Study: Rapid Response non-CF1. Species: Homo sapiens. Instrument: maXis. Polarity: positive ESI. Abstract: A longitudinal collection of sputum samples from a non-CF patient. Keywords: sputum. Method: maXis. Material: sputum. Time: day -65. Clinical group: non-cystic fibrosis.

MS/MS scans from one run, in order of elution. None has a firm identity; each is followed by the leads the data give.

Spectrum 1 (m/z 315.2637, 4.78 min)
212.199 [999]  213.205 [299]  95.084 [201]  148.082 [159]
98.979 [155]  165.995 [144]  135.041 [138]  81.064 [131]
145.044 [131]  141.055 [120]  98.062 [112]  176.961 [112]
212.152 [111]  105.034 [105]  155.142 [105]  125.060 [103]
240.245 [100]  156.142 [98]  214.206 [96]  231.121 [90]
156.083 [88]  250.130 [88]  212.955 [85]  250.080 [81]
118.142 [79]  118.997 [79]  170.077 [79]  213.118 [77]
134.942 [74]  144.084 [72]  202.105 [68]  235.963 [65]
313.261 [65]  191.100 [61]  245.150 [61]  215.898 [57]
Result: Ion formula probably C17H35N2O3+. This scan alone may not settle the call. Some main peaks are unassigned, so the spectrum may be mixed.

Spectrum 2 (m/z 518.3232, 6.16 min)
184.073 [999]  437.193 [139]  125.001 [115]  185.075 [81]
161.147 [79]  86.097 [74](C5H12N+)  162.050 [69]  129.105 [66]
97.100 [64]  103.120 [64]  181.030 [63]  270.185 [59](C18H24NO+)
328.130 [59]  422.455 [59]  187.079 [58]  166.052 [57]
167.114 [57]  120.078 [56]  146.979 [56]  119.086 [55](C9H11+)
490.272 [55]  227.125 [54]  231.218 [53]  235.124 [53]
382.065 [53]  295.202 [52](C14H32O4P+)  326.181 [51]  473.257 [51]
105.107 [46]  298.937 [46]  184.181 [44]  312.920 [44]
402.206 [44](C19H33NO6P+)  335.302 [43]  183.841 [42]  280.995 [41]
Result: Tentatively the lipid LPC 18:3 (C26H48NO7P, [M+H]+).

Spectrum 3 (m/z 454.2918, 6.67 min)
313.273 [999](C19H37O3+)  282.278 [359](C18H36NO+)  314.279 [211]  239.238 [136]
256.983 [98]  216.071 [96]  220.213 [96]  358.122 [92]
85.098 [82]  151.971 [82]  283.285 [81]  319.261 [81]
98.997 [80]  83.083 [77]  123.118 [77]  127.037 [75]
173.020 [75]  284.291 [73]  282.323 [72]  155.013 [69]
292.721 [69]  313.216 [69]  441.300 [68]  149.129 [67]
315.291 [67]  107.046 [64]  139.101 [62]  149.025 [62]
244.914 [62]  413.256 [62]  123.005 [61]  196.895 [61]
201.186 [61](C12H25O2+)  287.902 [61]  393.235 [59]  98.981 [57]
Result: Tentatively the lipid LPE 16:0 (C21H44NO7P, [M+H]+).
